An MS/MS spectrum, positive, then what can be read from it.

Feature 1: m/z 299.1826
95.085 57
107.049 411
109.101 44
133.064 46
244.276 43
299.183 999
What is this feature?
Tentative formulas, best first: C16H27O5+ (86% of fragment height). tR 624 s.

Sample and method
Organisms in the study include: Bacteria, Fungi
Instrument: Q Exactive Plus
Preparation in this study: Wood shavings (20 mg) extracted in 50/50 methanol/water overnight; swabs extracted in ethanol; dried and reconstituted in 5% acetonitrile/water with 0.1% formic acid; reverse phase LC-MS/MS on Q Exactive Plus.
Extract: ethanol swab extract
Material: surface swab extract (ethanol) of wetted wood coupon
Method: reverse phase LC-MS/MS, Q Exactive Plus
Project: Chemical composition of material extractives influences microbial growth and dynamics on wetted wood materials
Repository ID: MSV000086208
